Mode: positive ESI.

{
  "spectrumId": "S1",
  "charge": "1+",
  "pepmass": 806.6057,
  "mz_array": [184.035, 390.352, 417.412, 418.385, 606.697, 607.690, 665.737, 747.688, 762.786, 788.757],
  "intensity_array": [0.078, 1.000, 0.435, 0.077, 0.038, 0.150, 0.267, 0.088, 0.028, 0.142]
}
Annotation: Ion formula probably C47H85NO7P+. A better scan would help confirm this. It comes off at 60.0 min.

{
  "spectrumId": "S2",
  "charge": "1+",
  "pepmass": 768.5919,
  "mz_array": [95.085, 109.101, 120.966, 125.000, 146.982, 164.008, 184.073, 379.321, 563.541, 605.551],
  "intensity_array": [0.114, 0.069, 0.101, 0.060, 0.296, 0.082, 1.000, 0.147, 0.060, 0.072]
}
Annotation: Fragments with one fitting formula: 109.101 C8H13+, 95.085 C7H11+. It comes off at 60.1 min.

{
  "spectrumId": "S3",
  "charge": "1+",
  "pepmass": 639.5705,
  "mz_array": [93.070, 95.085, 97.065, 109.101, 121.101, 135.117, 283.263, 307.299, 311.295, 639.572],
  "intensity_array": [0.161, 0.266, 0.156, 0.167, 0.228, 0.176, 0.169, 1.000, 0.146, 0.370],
  "label": ["C7H9+", "C7H11+", "C6H9O+", "C8H13+", "C9H13+", "C10H15+", "C18H35O2+", "C21H39O+", "C20H39O2+", "C43H75O3+ precursor"]
}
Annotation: Ion formula probably C43H75O3+. It comes off at 60.2 min.

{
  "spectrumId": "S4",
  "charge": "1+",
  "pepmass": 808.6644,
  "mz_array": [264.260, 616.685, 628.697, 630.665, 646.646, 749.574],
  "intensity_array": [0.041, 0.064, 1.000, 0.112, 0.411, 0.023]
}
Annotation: Ion formula C48H90NO8+; adduct and structure open. A better scan would help confirm this. Some main peaks are unassigned, so the spectrum may be mixed. It comes off at 60.4 min.

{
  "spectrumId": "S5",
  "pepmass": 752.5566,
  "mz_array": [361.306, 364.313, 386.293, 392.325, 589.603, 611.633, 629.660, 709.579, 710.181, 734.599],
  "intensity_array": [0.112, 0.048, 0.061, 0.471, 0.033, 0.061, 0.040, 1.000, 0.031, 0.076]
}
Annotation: Ion formula C41H80NNaO7P+; adduct and structure open. A better scan would help confirm this. It comes off at 60.4 min.

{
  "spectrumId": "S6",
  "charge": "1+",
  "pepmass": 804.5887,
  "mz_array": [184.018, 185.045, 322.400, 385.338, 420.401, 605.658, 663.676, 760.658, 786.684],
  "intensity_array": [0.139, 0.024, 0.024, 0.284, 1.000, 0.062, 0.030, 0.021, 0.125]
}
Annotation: Ion formula C47H83NO7P+; adduct and structure open. A better scan would help confirm this. Some main peaks are unassigned, so the spectrum may be mixed. It comes off at 60.6 min.

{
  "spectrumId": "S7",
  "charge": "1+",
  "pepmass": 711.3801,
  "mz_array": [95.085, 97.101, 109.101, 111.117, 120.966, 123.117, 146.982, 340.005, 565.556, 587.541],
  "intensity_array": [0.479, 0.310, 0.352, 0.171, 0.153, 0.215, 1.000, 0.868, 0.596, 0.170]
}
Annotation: Fragments with one fitting formula: 123.117 C9H15+, 111.117 C8H15+, 109.101 C8H13+, 97.101 C7H13+, 95.085 C7H11+. It comes off at 60.9 min.

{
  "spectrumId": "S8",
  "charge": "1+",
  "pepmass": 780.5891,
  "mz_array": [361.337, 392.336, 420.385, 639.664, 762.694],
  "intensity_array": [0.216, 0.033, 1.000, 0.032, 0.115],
  "label": ["", "", "C27H50NO2+", "", ""]
}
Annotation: Ion formula C45H83NO7P+; adduct and structure open. Likely class: Glycerophospholipids. A better scan would help confirm this. Estimated probability 0.98. It comes off at 61.1 min.

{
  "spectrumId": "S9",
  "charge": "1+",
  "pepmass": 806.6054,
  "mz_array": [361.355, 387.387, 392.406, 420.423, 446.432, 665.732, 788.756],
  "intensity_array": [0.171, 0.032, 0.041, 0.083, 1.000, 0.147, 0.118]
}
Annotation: Ion formula probably C47H85NO7P+. A better scan would help confirm this. It comes off at 61.1 min.

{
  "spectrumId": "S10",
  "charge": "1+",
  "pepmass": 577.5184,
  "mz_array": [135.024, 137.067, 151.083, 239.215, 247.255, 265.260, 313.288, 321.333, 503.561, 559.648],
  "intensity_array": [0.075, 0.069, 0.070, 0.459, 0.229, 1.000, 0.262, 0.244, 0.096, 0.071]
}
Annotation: Ion formula probably C37H69O4+. A better scan would help confirm this. It comes off at 61.2 min.

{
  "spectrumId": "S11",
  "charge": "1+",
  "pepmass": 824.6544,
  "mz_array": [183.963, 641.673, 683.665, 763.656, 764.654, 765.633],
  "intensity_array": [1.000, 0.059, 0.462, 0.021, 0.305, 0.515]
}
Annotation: Ion formula C48H91NO7P+; adduct and structure open. A better scan would help confirm this. It comes off at 61.3 min.

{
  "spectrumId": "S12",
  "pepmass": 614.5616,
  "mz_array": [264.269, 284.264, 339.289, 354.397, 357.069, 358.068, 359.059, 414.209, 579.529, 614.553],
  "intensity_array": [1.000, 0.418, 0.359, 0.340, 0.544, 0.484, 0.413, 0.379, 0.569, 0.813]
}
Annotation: Ion formula probably C37H74NO5+. The selected precursor is its M+2 isotope peak. It comes off at 61.3 min.

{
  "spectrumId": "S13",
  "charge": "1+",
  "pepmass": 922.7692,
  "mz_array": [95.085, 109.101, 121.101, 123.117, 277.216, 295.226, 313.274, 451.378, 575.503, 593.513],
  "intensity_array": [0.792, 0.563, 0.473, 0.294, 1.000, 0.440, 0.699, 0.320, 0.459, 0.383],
  "label": ["C7H11+", "C8H13+", "C9H13+", "C9H15+", "C18H29O2+", "C18H31O3+", "C19H37O3+", "C28H51O4+", "C37H67O4+", "C37H69O5+"]
}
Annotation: Ion formula probably C55H104NO9+. It comes off at 61.4 min.

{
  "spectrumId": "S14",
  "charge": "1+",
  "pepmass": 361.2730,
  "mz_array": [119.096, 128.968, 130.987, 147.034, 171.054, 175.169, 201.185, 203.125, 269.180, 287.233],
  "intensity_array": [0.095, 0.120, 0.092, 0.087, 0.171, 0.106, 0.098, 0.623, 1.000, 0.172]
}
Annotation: Ion formula probably C23H37O3+. Some main peaks are unassigned, so the spectrum may be mixed. It comes off at 61.4 min.

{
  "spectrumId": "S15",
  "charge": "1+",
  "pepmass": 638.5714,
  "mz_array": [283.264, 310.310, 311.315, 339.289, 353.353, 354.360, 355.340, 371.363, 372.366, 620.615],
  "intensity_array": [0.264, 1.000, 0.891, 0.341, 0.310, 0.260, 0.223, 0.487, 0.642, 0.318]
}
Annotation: Ion formula probably C39H76NO5+. It comes off at 61.4 min.

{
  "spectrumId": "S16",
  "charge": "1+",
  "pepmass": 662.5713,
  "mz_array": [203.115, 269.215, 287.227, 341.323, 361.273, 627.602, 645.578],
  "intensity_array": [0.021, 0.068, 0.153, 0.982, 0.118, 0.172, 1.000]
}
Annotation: Ion formula probably C41H76NO5+. A better scan would help confirm this. It comes off at 61.6 min.

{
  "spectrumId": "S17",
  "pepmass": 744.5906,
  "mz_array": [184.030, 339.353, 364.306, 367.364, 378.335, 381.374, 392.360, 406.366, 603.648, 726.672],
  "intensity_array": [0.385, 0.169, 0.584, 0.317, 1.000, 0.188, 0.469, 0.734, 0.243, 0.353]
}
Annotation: Ion formula probably C42H83NO7P+. A better scan would help confirm this. It comes off at 61.7 min.

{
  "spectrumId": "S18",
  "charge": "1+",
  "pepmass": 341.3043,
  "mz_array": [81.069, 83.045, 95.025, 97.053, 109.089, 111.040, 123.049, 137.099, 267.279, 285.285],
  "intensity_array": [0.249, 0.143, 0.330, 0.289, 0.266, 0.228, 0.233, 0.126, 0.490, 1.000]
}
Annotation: Ion formula C21H41O3+; adduct and structure open. A better scan would help confirm this. Some main peaks are unassigned, so the spectrum may be mixed. It comes off at 61.7 min.

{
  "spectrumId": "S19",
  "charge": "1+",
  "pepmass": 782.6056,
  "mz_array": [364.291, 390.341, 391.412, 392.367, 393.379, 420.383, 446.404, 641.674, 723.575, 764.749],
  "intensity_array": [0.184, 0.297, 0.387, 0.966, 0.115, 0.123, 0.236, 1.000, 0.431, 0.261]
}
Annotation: Ion formula probably C45H85NO7P+. It comes off at 61.9 min.

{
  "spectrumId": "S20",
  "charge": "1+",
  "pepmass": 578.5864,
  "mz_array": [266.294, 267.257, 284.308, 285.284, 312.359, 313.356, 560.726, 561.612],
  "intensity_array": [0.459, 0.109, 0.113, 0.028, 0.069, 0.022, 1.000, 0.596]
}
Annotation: Ion formula C38H76NO2+; adduct and structure open. A better scan would help confirm this. Some main peaks are unassigned, so the spectrum may be mixed. It comes off at 62.0 min.

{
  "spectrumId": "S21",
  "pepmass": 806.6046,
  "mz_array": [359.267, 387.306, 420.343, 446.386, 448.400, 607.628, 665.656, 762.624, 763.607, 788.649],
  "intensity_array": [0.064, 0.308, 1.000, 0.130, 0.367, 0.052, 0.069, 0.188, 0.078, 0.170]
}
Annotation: Ion formula probably C47H85NO7P+. It comes off at 62.2 min.

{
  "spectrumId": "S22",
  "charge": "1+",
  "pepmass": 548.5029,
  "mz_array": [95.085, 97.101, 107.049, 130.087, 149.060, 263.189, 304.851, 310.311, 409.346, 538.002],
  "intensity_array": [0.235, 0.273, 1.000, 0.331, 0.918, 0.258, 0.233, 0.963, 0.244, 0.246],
  "label": ["C7H11+", "C7H13+", "C7H7O+", "C6H12NO2+", "C9H9O2+", "C16H25NO2+•", "", "C20H40NO+", "", ""]
}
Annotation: Ion formula probably C35H66NO3+. Estimated probability 0.74. It comes off at 62.3 min.
Candidates for C35H62O3 [M+NH4]+, with the chance of each: Irganox 1076, CCCCCCCCCCCCCCCCCCOC(=O)CCc1cc(C(C)(C)C)c(O)c(C(C)(C)C)c1: 0.20; hexacosyl 3-(4-hydroxyphenyl)propanoate, CCCCCCCCCCCCCCCCCCCCCCCCCCOC(=O)CCc1ccc(O)cc1: 0.09; 3-(4-hydroxyphenyl)propyl hexacosanoate, CCCCCCCCCCCCCCCCCCCCCCCCCC(=O)OCCCc1ccc(O)cc1: 0.04; something else: 0.67

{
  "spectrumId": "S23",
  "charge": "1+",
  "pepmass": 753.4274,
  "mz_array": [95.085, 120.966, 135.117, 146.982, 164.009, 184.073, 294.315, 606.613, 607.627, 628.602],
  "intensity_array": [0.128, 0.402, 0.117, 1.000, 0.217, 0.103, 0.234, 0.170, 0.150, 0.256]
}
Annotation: Fragments with one fitting formula: 135.117 C10H15+, 95.085 C7H11+. It comes off at 62.3 min.

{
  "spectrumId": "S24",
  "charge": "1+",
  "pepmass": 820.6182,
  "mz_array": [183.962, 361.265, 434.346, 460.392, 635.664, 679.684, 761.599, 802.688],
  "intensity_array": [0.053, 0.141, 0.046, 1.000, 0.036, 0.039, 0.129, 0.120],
  "label": ["", "", "", "C26H55NO3P+", "", "", "", ""]
}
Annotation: Probably PC O-40:6, C48H86NO7P, as [M+H]+. A better scan would help confirm this. Estimated probability 0.74. It comes off at 62.4 min.

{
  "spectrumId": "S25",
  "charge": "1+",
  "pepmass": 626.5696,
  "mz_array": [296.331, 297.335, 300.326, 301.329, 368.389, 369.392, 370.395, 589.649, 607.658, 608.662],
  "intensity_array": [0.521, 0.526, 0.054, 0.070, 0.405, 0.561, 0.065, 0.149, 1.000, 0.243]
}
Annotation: Ion formula probably C38H76NO5+. A better scan would help confirm this. It comes off at 62.5 min.

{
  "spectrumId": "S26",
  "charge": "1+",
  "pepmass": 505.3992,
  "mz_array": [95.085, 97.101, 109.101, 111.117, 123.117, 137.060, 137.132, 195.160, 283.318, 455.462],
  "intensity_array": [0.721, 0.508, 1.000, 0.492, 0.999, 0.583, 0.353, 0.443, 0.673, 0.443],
  "label": ["C7H11+", "C7H13+", "C8H13+", "C8H15+", "C9H15+", "C8H9O2+", "C10H17+", "", "", ""]
}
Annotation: Ion formula probably C30H53N2O4+. A better scan would help confirm this. Estimated probability 0.80. It comes off at 62.5 min.

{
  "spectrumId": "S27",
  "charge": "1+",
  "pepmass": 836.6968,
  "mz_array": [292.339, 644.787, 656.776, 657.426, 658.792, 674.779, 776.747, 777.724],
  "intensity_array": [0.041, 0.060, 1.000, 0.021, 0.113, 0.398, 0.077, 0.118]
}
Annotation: Ion formula C50H94NO8+; adduct and structure open. A better scan would help confirm this. Some main peaks are unassigned, so the spectrum may be mixed. It comes off at 62.5 min.

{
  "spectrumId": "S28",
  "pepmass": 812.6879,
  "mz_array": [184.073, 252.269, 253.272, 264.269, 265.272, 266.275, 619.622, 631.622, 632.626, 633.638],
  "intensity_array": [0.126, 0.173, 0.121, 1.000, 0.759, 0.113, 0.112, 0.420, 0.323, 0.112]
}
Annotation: Ion formula probably C48H92NO8+. The selected precursor is its M+2 isotope peak. It comes off at 62.7 min.

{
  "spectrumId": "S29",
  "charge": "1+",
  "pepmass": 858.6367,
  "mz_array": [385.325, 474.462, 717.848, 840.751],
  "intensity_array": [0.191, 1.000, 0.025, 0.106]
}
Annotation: Ion formula C51H89NO7P+; adduct and structure open. A better scan would help confirm this. It comes off at 62.9 min.

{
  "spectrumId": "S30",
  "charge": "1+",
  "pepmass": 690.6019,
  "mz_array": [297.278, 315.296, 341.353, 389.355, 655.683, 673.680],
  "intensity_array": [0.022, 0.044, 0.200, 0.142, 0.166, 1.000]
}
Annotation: Reads as inorganic or metal-containing ion. Estimated probability 0.80. It comes off at 63.2 min.

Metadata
Organism: Homo sapiens
Mass spectrometer: LTQ Orbitrap Velos
Study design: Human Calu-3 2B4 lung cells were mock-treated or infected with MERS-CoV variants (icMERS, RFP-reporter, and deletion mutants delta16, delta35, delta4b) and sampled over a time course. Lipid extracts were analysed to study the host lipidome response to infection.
Sample: material: Calu-3 2B4 cells; time: 0 hours; method: lipidomics, positive mode; treatment: MERS-CoV delta16 mutant infection
Study: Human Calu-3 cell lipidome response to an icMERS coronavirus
